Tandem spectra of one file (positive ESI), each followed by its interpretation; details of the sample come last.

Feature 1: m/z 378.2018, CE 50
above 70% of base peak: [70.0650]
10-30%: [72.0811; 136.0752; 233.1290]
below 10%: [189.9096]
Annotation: Small ions: 136.0752 C8H10NO+, 72.0811 C4H10N+, 70.0650 C4H8N+. Often a marker: 136.0752 (tyrosine immonium), 70.0650 (proline immonium); isomers are possible. It comes off at 5.0 min.

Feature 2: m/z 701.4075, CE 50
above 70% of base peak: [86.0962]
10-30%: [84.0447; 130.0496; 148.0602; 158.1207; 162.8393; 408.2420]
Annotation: Small ions: 148.0602 C5H10NO4+, 130.0496 C5H8NO3+, 86.0962 C5H12N+, 84.0447 C4H6NO+. Often a marker: 86.0962 (leucine or isoleucine immonium), 84.0447 (glutamate or glutamine fragment); isomers are possible. Ranked ion formulas (unconfirmed): C41H54FN4O5+ (score 0.31, explains 80%). It comes off at 3.0 min.

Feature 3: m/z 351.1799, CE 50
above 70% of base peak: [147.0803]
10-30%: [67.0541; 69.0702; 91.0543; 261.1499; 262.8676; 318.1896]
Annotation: Ion formula probably C19H27O6+. It comes off at 0.8 min.
Peak assignments: m/z 147.0803 C10H11O+; m/z 91.0543 C7H7+; m/z 69.0702 C5H9+; m/z 67.0541 C5H7+

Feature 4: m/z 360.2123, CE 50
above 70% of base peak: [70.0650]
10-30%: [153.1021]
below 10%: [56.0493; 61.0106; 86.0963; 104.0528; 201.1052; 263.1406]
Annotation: C16H30N3O6+; most likely C16H29N3O6 as [M+H]+. No structure assigned. The spectrum may be mixed. It comes off at 2.8 min.
Peak assignments: m/z 153.1021 C8H13N2O+; m/z 86.0963 C5H12N+; m/z 70.0650 C4H8N+; m/z 56.0493 C3H6N+

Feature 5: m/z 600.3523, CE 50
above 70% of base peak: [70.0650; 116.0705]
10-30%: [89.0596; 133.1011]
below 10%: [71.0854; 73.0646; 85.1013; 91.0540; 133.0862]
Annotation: Ranked ion formulas (unconfirmed): C34H50NO8+ (score 0.90, explains 94%). Assuming C34H50NO8+: fragments: 133.1011 C10H13+, 116.0705 C5H10NO2+, 91.0540 C7H7+, 85.1013 C6H13+, 71.0854 C5H11+, 70.0650 C4H8N+. It comes off at 0.7 min.

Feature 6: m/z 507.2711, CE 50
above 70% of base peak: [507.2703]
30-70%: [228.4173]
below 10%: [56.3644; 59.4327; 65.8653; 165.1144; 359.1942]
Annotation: Ion formula probably C29H40NaO6+. Another ion of the same compound would help confirm this. It comes off at 0.8 min.

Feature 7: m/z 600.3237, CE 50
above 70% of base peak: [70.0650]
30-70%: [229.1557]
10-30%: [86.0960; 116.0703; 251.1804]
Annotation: Ion formula probably C27H46N5O10+. It comes off at 4.7 min.
Peak assignments: m/z 116.0703 C5H10NO2+; m/z 86.0960 C5H12N+; m/z 70.0650 C4H8N+

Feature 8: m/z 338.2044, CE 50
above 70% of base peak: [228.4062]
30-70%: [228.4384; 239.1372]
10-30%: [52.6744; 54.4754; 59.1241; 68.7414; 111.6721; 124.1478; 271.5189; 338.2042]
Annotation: Composition C15H29N3NaO4+; not identified further. This scan alone may not settle the call. Some main peaks are unassigned, so the spectrum may be mixed. It comes off at 1.5 min.

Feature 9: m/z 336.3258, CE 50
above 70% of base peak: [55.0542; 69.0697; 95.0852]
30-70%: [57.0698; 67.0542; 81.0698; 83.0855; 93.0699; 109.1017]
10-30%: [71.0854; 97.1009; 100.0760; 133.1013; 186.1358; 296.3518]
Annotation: Tentatively the lipid FA 22:2 amide (C22H41NO, [M+H]+). It comes off at 0.7 min.
Peak assignments: m/z 133.1013 C10H13+; m/z 109.1017 C8H13+; m/z 100.0760 C5H10NO+; m/z 97.1009 C7H13+; m/z 95.0852 C7H11+; m/z 93.0699 C7H9+; m/z 83.0855 C6H11+; m/z 81.0698 C6H9+; m/z 71.0854 C5H11+; m/z 69.0697 C5H9+; m/z 67.0542 C5H7+; m/z 57.0698 C4H9+; m/z 55.0542 C4H7+

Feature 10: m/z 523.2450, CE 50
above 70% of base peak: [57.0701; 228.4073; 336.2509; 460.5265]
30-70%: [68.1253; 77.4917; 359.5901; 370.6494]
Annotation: Ion formula probably C29H40KO6+. Another ion of the same compound would help confirm this. Some main peaks are unassigned, so the spectrum may be mixed. It comes off at 0.8 min.

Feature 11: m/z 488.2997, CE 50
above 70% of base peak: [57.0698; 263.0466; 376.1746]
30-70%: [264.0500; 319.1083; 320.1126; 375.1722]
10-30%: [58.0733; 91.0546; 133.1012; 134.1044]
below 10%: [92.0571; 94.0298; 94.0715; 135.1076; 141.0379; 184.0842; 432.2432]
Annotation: Small ions: 133.1012 C10H13+, 91.0546 C7H7+, 57.0698 C4H9+. Often a marker: 91.0546 (benzyl or tropylium); isomers are possible. It comes off at 0.8 min.

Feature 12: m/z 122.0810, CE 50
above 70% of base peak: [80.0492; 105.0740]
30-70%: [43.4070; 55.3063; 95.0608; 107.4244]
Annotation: Composition C4H12NO3+; not identified further. Some main peaks are unassigned, so the spectrum may be mixed. It comes off at 1.5 min.

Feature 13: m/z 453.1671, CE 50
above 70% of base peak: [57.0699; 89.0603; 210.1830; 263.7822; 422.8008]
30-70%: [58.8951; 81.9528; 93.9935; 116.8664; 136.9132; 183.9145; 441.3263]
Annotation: Ion formula probably C24H30KO6+. Another ion of the same compound would help confirm this. Some main peaks are unassigned, so the spectrum may be mixed. It comes off at 0.8 min.

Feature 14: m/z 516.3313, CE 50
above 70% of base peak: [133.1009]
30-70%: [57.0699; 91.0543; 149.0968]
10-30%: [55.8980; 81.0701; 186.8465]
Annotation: Ion formula probably C30H46NO6+. It comes off at 0.7 min.
Peak assignments: m/z 149.0968 C10H13O+; m/z 133.1009 C10H13+; m/z 91.0543 C7H7+; m/z 81.0701 C6H9+; m/z 57.0699 C4H9+

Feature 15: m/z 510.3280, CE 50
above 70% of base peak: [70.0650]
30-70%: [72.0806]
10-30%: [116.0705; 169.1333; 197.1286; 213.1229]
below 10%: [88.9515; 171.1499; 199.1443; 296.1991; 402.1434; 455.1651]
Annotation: Small ions: 169.1333 C9H17N2O+, 116.0705 C5H10NO2+, 72.0806 C4H10N+, 70.0650 C4H8N+. Often a marker: 70.0650 (proline immonium); isomers are possible. It comes off at 2.5 min.

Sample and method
Source: Escherichia coli
Acquired on: Thermo Orbitrap Exploris 240
Time: 4 h
Material: culture supernatant
Strain: clinical isolate
Dose: 4x MIC
Study: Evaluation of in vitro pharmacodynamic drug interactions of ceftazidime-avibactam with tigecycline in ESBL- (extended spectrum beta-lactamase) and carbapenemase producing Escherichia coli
